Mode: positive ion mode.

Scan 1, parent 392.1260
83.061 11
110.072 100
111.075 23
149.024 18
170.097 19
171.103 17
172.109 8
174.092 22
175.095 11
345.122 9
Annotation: Formula candidates: C16H21F3N3O3S+ (score 0.31, explains 93%). By mass alone: 110.072 C5H8N3+, 83.061 C4H7N2+. Commonly read as 110.072 (histidine immonium), though other structures fit. Retention 8.1 min.

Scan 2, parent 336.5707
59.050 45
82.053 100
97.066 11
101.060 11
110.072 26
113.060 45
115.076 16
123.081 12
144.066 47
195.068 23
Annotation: By mass alone: 123.081 C8H11O+, 115.076 C6H11O2+, 113.060 C6H9O2+, 110.072 C5H8N3+, 101.060 C5H9O2+, 97.066 C6H9O+, 59.050 C3H7O+. Commonly read as 110.072 (histidine immonium), though other structures fit. Retention 8.1 min.

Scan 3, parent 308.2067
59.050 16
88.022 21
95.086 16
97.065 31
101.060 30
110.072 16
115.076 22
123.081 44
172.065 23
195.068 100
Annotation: Tentative composition C14H30NO6+. The call may need more than this one scan. Estimated probability 0.58. Retention 8.1 min.
Peak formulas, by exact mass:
m/z 123.081 C8H11O+
m/z 115.076 C6H11O2+
m/z 101.060 C5H9O2+
m/z 97.065 C6H9O+
m/z 95.086 C7H11+
m/z 59.050 C3H7O+

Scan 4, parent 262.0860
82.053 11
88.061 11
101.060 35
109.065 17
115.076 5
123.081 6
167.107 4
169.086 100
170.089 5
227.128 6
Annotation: Formula candidates: C9H16N3O4S+ (score 0.57, explains 71%). If right, neutral C9H15N3O4S, [M+H]+. Assuming C9H16N3O4S+: fragments: 123.081 C8H11O+, 115.076 C6H11O2+, 109.065 C7H9O+, 101.060 C5H9O2+. Retention 8.1 min.

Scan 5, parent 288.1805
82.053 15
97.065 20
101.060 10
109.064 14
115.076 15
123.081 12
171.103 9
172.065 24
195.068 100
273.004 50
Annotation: By mass alone: 123.081 C8H11O+, 115.076 C6H11O2+, 101.060 C5H9O2+, 97.065 C6H9O+. Retention 8.2 min.

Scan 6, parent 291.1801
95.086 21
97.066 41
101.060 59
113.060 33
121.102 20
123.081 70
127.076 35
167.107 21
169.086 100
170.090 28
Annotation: Formula candidates: C14H27O6+ (score 0.26, explains 73%). By mass alone: 127.076 C7H11O2+, 123.081 C8H11O+, 121.102 C9H13+, 113.060 C6H9O2+, 101.060 C5H9O2+, 97.066 C6H9O+, 95.086 C7H11+. Retention 8.2 min.

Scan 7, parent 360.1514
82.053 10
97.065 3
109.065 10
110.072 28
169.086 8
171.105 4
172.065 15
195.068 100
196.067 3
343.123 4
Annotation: Formula candidates: C15H27N3O3PS+ (score 0.23, explains 91%); C13H22N5O7+ (score 0.16, explains 80%). By mass alone: 110.072 C5H8N3+. Commonly read as 110.072 (histidine immonium), though other structures fit. Retention 8.2 min.

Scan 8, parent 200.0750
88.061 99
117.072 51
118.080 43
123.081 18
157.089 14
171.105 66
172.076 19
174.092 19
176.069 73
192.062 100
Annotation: By mass alone: 123.081 C8H11O+. Retention 8.2 min.

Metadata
Source given for the study: environmental samples
This injection: material: fracking fluid; method: amino acid targeted analysis
Study: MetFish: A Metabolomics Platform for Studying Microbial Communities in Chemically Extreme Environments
